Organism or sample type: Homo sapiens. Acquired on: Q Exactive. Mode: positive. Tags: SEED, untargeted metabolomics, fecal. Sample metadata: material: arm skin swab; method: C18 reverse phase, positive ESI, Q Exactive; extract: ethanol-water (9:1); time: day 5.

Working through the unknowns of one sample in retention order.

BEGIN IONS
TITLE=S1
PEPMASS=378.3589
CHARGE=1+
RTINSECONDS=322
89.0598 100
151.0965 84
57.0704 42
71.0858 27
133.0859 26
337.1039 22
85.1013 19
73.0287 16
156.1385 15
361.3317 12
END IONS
Tentatively 2-[2-(2-pentadecoxyethoxy)ethoxy]ethanol, CCCCCCCCCCCCCCCOCCOCCOCCO or a related isomer (C21H44O4, [M+NH4]+). Class: Organooxygen compounds. Confidence 0.69.
Ranked candidates for C21H44O4 [M+NH4]+: 2-[2-(2-pentadecoxyethoxy)ethoxy]ethanol, CCCCCCCCCCCCCCCOCCOCCOCCO 69%; not listed 31%
Peak assignments: 57.0704 C4H9+; 71.0858 C5H11+; 73.0287 C3H5O2+; 85.1013 C6H13+; 151.0965 C6H15O4+; 156.1385 C9H18NO+; 361.3317 C21H45O4+ (loss of NH3)

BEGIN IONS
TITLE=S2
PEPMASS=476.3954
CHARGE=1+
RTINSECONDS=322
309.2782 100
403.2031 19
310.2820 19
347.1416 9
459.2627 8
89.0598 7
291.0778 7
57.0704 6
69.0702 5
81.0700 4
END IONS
Composition C26H54NO6+; not identified further. Some main peaks are unassigned, so the spectrum may be mixed.

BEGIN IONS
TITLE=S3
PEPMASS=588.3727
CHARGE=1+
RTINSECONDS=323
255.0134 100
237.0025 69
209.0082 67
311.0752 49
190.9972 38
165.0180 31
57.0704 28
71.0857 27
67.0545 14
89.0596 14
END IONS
Fragments with one fitting formula: 89.0596 C4H9O2+, 71.0857 C5H11+, 67.0545 C5H7+, 57.0704 C4H9+.

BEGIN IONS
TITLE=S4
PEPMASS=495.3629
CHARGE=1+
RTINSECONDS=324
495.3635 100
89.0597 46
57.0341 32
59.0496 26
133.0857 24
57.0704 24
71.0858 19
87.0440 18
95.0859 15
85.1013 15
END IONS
Ranked ion formulas (unconfirmed): C24H51N2O8+ (score 0.15, explains 91%). Fragments with one fitting formula: 95.0859 C7H11+, 89.0597 C4H9O2+, 87.0440 C4H7O2+, 85.1013 C6H13+, 71.0858 C5H11+, 59.0496 C3H7O+, 57.0704 C4H9+, 57.0341 C3H5O+. Often a marker: 89.0597 (polyethylene glycol unit); isomers are possible.

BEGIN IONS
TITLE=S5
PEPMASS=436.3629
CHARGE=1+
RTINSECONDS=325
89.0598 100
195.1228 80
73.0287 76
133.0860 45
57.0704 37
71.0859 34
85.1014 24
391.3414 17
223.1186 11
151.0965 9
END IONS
Ion C23H50NO6+, likely [M+NH4]+ of C23H46O6; structure open. Class: Carboxylic acids and derivatives. Confidence 0.89.
Ranked candidates for C23H46O6 [M+NH4]+: CCCCCCCCCCCCCCOCCOCCOCCOCCOC=O (in silico) 21%; not listed 79%
Peak assignments: 57.0704 C4H9+; 71.0859 C5H11+; 73.0287 C3H5O2+; 85.1014 C6H13+; 151.0965 C6H15O4+; 195.1228 C8H19O5+; 223.1186 C9H19O6+; 391.3414 C22H47O5+ (loss of CH3NO)

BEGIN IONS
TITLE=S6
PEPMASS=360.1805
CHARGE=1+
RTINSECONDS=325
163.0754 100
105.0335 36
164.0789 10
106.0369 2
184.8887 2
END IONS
Tentatively Di(propylene glycol) dibenzoate, CC(COCC(C)OC(=O)c1ccccc1)OC(=O)c1ccccc1 (C20H22O5, [M+NH4]+). Class: Benzene and substituted derivatives. Confidence 0.63.
Ranked candidates for C20H22O5 [M+NH4]+: Di(propylene glycol) dibenzoate, CC(COCC(C)OC(=O)c1ccccc1)OC(=O)c1ccccc1 63%; 2-(2-benzoyloxypropoxy)propyl benzoate, CC(COC(=O)c1ccccc1)OCC(C)OC(=O)c1ccccc1 14%; 2-(1-benzoyloxypropan-2-yloxy)propyl benzoate, CC(COC(=O)c1ccccc1)OC(C)COC(=O)c1ccccc1 6%; 3-(3-benzoyloxypropoxy)propyl benzoate, O=C(OCCCOCCCOC(=O)c1ccccc1)c1ccccc1 4%; not listed 13%
Peak assignments: 105.0335 C7H5O+; 163.0754 C10H11O2+ (loss of C10H15NO3)

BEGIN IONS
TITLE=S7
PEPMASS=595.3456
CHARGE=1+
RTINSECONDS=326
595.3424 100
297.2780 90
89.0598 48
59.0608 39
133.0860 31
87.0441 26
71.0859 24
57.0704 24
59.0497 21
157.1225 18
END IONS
Fragments with one fitting formula: 89.0598 C4H9O2+, 87.0441 C4H7O2+, 71.0859 C5H11+, 59.0608 C2H7N2+, 59.0497 C3H7O+, 57.0704 C4H9+. Often a marker: 89.0598 (polyethylene glycol unit); isomers are possible.

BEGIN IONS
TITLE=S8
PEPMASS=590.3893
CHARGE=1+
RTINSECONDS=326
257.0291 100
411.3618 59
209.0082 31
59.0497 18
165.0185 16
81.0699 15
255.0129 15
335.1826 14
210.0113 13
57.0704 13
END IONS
Fragments with one fitting formula: 81.0699 C6H9+, 59.0497 C3H7O+, 57.0704 C4H9+.

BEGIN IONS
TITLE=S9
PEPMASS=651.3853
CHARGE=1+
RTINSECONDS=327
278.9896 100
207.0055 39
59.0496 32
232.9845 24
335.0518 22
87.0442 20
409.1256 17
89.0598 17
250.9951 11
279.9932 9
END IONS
Ranked ion formulas (unconfirmed): C32H60O11P+ (score 0.08, explains 100%). Fragments with one fitting formula: 89.0598 C4H9O2+, 87.0442 C4H7O2+, 59.0496 C3H7O+. Often a marker: 89.0598 (polyethylene glycol unit); isomers are possible.

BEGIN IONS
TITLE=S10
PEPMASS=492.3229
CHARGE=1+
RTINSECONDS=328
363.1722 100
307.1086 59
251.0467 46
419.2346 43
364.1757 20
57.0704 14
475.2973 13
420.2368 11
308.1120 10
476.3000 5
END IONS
Tentatively bis(2,4-ditert-butylphenyl) hydrogen phosphate, CC(C)(C)c1ccc(OP(=O)(O)Oc2ccc(C(C)(C)C)cc2C(C)(C)C)c(C(C)(C)C)c1 (C28H43O4P, [M+NH4]+). Class: Organic phosphoric acids and derivatives. Confidence 0.64.
Ranked candidates for C28H43O4P [M+NH4]+: bis(2,4-ditert-butylphenyl) hydrogen phosphate, CC(C)(C)c1ccc(OP(=O)(O)Oc2ccc(C(C)(C)C)cc2C(C)(C)C)c(C(C)(C)C)c1 64%; bis(2,6-ditert-butylphenyl) hydrogen phosphate, CC(C)(C)c1cccc(C(C)(C)C)c1OP(=O)(O)Oc1c(C(C)(C)C)cccc1C(C)(C)C 4%; bis(3,5-ditert-butylphenyl) hydrogen phosphate, CC(C)(C)c1cc(OP(=O)(O)Oc2cc(C(C)(C)C)cc(C(C)(C)C)c2)cc(C(C)(C)C)c1 3%; not listed 29%
Peak assignments: 57.0704 C4H9+; 251.0467 C12H12O4P+; 307.1086 C16H20O4P+ (loss of C12H27N); 363.1722 C20H28O4P+ (loss of C8H19N); 419.2346 C24H36O4P+ (loss of C4H11N); 475.2973 C28H44O4P+ (loss of NH3)

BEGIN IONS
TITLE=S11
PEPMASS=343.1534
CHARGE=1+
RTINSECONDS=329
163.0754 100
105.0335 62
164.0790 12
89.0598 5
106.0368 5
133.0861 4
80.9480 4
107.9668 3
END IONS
Tentatively Di(propylene glycol) dibenzoate, CC(COCC(C)OC(=O)c1ccccc1)OC(=O)c1ccccc1 (C20H22O5, [M+H]+). Class: Benzene and substituted derivatives. Confidence 0.61.
Ranked candidates for C20H22O5 [M+H]+: Di(propylene glycol) dibenzoate, CC(COCC(C)OC(=O)c1ccccc1)OC(=O)c1ccccc1 61%; 2-(2-benzoyloxypropoxy)propyl benzoate, CC(COC(=O)c1ccccc1)OCC(C)OC(=O)c1ccccc1 11%; 3-(3-benzoyloxypropoxy)propyl benzoate, O=C(OCCCOCCCOC(=O)c1ccccc1)c1ccccc1 10%; 2-(1-benzoyloxypropan-2-yloxy)propyl benzoate, CC(COC(=O)c1ccccc1)OC(C)COC(=O)c1ccccc1 9%; not listed 9%
Peak assignments: 105.0335 C7H5O+; 163.0754 C10H11O2+ (loss of C10H12O3)

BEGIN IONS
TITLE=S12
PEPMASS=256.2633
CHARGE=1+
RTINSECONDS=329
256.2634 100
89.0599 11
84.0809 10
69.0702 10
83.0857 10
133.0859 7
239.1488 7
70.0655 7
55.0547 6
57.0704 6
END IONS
Ion C16H34NO+, likely [M+H]+ of C16H33NO; structure open. Confidence 0.71.
Peak assignments: 55.0547 C4H7+; 57.0704 C4H9+ (loss of C12H25NO); 69.0702 C5H9+ (loss of C11H25NO); 70.0655 C4H8N+ (loss of C12H26O); 83.0857 C6H11+ (loss of C10H23NO); 84.0809 C5H10N+ (loss of C11H24O); 256.2634 C16H34NO+ (precursor)

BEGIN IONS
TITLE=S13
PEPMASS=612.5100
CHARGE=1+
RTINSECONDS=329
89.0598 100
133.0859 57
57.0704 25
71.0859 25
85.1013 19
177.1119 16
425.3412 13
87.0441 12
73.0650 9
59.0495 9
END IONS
Ion C32H70NO9+, likely [M+NH4]+ of C32H66O9; structure open. Confidence 0.85.
Ranked candidates for C32H66O9 [M+NH4]+: CCCCCCCCCCCCCCCCOCCOCCOCCOCCOCCOCCOCCOCCO 47%; not listed 53%
Peak assignments: 57.0704 C4H9+; 59.0495 C3H7O+; 71.0859 C5H11+; 73.0650 C4H9O+; 85.1013 C6H13+; 87.0441 C4H7O2+

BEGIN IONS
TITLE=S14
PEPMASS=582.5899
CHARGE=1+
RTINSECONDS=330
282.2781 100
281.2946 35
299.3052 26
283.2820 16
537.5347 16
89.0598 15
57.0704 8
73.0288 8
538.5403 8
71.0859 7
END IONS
Ion C36H76N3O2+, likely [M+NH4]+ of C36H72N2O2; structure open. Confidence 0.81.
Ranked candidates for C36H72N2O2 [M+NH4]+: N-[2-(hexadecanoylamino)ethyl]octadecanamide, CCCCCCCCCCCCCCCCCC(=O)NCCNC(=O)CCCCCCCCCCCCCCC 61%; not listed 39%
Peak assignments: 57.0704 C4H9+; 71.0859 C5H11+; 73.0288 C3H5O2+; 281.2946 C18H37N2+; 282.2781 C18H36NO+; 299.3052 C18H39N2O+; 537.5347 C34H69N2O2+ (loss of C2H7N)

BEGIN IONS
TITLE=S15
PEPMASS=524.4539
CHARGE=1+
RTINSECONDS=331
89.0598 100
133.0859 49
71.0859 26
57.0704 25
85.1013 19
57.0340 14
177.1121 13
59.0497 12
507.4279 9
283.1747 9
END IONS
Tentatively CCCCCCCCCCCCCCCCOCCOCCOCCOCCOCCOCCO or a related isomer (C28H58O7, [M+NH4]+). Class: Organooxygen compounds. Confidence 0.64.
Ranked candidates for C28H58O7 [M+NH4]+: CCCCCCCCCCCCCCCCOCCOCCOCCOCCOCCOCCO 64%; not listed 36%
Peak assignments: 57.0340 C3H5O+; 57.0704 C4H9+; 59.0497 C3H7O+; 71.0859 C5H11+; 85.1013 C6H13+; 283.1747 C12H27O7+; 507.4279 C28H59O7+ (loss of NH3)

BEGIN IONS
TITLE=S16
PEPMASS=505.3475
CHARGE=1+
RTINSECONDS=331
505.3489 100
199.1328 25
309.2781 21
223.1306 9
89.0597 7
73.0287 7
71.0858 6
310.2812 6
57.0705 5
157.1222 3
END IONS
Tentative composition C28H50NaO6+. This ion alone may not settle the call. Confidence 0.62.
Peak assignments: 57.0705 C4H9+; 71.0858 C5H11+; 73.0287 C3H5O2+; 157.1222 C9H17O2+; 199.1328 C11H19O3+; 223.1306 C11H20NaO3+; 505.3489 C28H50NaO6+ (precursor)

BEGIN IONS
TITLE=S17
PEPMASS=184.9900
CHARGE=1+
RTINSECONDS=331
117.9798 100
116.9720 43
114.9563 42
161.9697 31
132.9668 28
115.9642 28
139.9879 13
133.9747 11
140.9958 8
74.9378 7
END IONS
Likely inorganic or metal-containing ion. Confidence 0.80.

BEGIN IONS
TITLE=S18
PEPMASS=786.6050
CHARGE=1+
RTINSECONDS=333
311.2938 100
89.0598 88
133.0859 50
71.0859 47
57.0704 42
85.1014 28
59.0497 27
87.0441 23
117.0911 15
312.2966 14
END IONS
Tentative composition C44H85NO8P+. Class: Glycerophospholipids. This scan alone may not settle the call. Confidence 0.90.
Peak assignments: 57.0704 C4H9+; 59.0497 C3H7O+; 71.0859 C5H11+; 85.1014 C6H13+; 87.0441 C4H7O2+; 117.0911 C6H13O2+; 311.2938 C20H39O2+

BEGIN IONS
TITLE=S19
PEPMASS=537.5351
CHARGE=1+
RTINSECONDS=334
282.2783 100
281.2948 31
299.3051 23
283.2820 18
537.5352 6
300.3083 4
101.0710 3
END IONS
Tentatively N-[2-(hexadecanoylamino)ethyl]hexadecanamide, CCCCCCCCCCCCCCCC(=O)NCCNC(=O)CCCCCCCCCCCCCCC or a related isomer (C34H68N2O2, [M+H]+). Class: Fatty Acyls. Confidence 0.68.
Ranked candidates for C34H68N2O2 [M+H]+: N-[2-(hexadecanoylamino)ethyl]hexadecanamide, CCCCCCCCCCCCCCCC(=O)NCCNC(=O)CCCCCCCCCCCCCCC 68%; not listed 32%
Peak assignments: 281.2948 C18H37N2+; 282.2783 C18H36NO+; 299.3051 C18H39N2O+; 537.5352 C34H69N2O2+ (precursor)

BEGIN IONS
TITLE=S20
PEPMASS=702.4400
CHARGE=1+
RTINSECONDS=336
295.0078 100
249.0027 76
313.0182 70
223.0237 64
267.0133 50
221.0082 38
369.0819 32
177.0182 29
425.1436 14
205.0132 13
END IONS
Not annotated.

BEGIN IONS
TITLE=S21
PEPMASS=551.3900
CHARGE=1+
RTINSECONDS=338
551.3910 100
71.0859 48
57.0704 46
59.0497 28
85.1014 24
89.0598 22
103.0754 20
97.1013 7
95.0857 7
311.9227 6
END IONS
Tentative composition C30H56NaO7+. Confidence 0.51.
Peak assignments: 57.0704 C4H9+; 59.0497 C3H7O+; 71.0859 C5H11+; 85.1014 C6H13+; 95.0857 C7H11+; 97.1013 C7H13+; 103.0754 C5H11O2+; 551.3910 C30H56NaO7+ (precursor)

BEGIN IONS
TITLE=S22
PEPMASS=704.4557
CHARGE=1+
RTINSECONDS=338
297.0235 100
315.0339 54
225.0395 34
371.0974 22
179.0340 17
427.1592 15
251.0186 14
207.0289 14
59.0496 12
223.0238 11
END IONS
Fragments with one fitting formula: 59.0496 C3H7O+.

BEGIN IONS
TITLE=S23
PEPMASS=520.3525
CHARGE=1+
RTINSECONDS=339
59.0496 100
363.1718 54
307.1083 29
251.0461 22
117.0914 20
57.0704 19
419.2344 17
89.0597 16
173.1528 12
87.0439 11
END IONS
Fragments with one fitting formula: 89.0597 C4H9O2+, 87.0439 C4H7O2+, 59.0496 C3H7O+, 57.0704 C4H9+. Often a marker: 89.0597 (polyethylene glycol unit); isomers are possible.

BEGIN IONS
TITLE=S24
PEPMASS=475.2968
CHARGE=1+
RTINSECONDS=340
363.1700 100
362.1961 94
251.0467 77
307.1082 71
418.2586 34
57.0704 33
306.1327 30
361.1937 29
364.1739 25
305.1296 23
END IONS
Ion C28H44O4P+, likely [M+H]+ of C28H43O4P; structure open. Confidence 0.82.
Ranked candidates for C28H43O4P [M+H]+: bis(2,4-ditert-butylphenyl) hydrogen phosphate, CC(C)(C)c1ccc(OP(=O)(O)Oc2ccc(C(C)(C)C)cc2C(C)(C)C)c(C(C)(C)C)c1 30%; bis(2,6-ditert-butylphenyl) hydrogen phosphate, CC(C)(C)c1cccc(C(C)(C)C)c1OP(=O)(O)Oc1c(C(C)(C)C)cccc1C(C)(C)C 7%; CC(C)(C)CC(C)(C)c1ccc(OP(=O)(O)Oc2ccc(C(C)(C)CC(C)(C)C)cc2)cc1 4%; bis(3,5-ditert-butylphenyl) hydrogen phosphate, CC(C)(C)c1cc(OP(=O)(O)Oc2cc(C(C)(C)C)cc(C(C)(C)C)c2)cc(C(C)(C)C)c1 3%; not listed 56%
Peak assignments: 57.0704 C4H9+; 251.0467 C12H12O4P+; 305.1296 C17H22O3P+ (loss of C11H22O); 307.1082 C16H20O4P+ (loss of C12H24); 361.1937 C21H30O3P+ (loss of C7H14O); 363.1700 C20H28O4P+ (loss of C8H16)

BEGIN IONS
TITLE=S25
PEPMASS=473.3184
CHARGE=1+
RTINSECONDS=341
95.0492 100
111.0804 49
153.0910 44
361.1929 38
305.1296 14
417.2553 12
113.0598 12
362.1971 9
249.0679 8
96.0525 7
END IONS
Composition C29H46O3P+; not identified further. This scan alone may not settle the call.

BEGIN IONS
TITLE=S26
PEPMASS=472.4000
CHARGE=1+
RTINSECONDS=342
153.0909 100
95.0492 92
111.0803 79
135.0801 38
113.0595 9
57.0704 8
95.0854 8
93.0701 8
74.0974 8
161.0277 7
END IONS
Ion C27H54NO5+, likely [M+NH4]+ of C27H50O5; structure open. This scan alone may not settle the call. Confidence 0.74.
Peak assignments: 57.0704 C4H9+; 93.0701 C7H9+; 95.0492 C6H7O+; 95.0854 C7H11+; 111.0803 C7H11O+; 113.0595 C6H9O2+; 135.0801 C9H11O+; 153.0909 C9H13O2+

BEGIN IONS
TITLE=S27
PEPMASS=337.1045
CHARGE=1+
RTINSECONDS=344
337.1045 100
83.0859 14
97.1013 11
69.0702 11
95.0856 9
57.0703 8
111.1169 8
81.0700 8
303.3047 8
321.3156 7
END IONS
Tentative composition C18H18NaO5+. Confidence 0.63.
Peak assignments: 57.0703 C4H9+; 69.0702 C5H9+; 81.0700 C6H9+; 83.0859 C6H11+; 95.0856 C7H11+; 97.1013 C7H13+; 337.1045 C18H18NaO5+ (precursor)

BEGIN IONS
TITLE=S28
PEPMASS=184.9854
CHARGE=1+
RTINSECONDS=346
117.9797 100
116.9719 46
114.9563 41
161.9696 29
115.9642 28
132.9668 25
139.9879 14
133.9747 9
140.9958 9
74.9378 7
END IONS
Likely inorganic or metal-containing ion. Confidence 0.80.

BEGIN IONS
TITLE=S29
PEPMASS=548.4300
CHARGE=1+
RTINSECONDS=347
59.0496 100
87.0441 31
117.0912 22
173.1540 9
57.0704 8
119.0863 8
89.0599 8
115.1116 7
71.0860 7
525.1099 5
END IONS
Tentative composition C33H58NO5+. Confidence 0.51.
Peak assignments: 57.0704 C4H9+; 59.0496 C3H7O+; 71.0860 C5H11+; 87.0441 C4H7O2+; 115.1116 C7H15O+; 117.0912 C6H13O2+; 119.0863 C9H11+; 173.1540 C10H21O2+

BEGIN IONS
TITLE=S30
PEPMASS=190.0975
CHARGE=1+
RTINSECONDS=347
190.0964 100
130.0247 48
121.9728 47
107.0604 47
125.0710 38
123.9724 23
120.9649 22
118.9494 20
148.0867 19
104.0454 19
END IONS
Ion C10H12N3O+, likely [M+H]+ of C10H11N3O; structure open.

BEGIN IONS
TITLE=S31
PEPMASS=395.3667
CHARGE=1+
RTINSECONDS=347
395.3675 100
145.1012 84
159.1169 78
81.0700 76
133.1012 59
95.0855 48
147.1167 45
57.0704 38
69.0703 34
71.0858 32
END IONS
Ion C29H47+, likely [M+H-2H2O]+ of C29H50O2; structure open. Class: Steroids and steroid derivatives. Confidence 0.86.
Peak assignments: 57.0704 C4H9+; 69.0703 C5H9+; 71.0858 C5H11+; 81.0700 C6H9+; 95.0855 C7H11+; 133.1012 C10H13+; 145.1012 C11H13+; 147.1167 C11H15+; 159.1169 C12H15+; 395.3675 C29H47+ (precursor)

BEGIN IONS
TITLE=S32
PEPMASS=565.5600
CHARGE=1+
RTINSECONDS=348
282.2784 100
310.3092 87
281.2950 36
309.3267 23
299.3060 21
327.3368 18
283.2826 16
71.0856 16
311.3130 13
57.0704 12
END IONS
Fragments with one fitting formula: 71.0856 C5H11+, 57.0704 C4H9+.

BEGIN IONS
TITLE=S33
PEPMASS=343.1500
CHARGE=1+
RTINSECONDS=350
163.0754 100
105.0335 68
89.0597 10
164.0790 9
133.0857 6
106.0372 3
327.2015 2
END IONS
Ranked ion formulas (unconfirmed): C15H23N2O7+ (score 0.38, explains 86%). Fragments with one fitting formula: 89.0597 C4H9O2+.

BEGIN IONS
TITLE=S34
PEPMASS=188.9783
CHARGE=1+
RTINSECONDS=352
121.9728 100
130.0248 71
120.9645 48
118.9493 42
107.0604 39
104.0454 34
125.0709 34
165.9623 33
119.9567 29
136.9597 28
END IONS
Likely inorganic or metal-containing ion. This scan alone may not settle the call. Confidence 0.78.
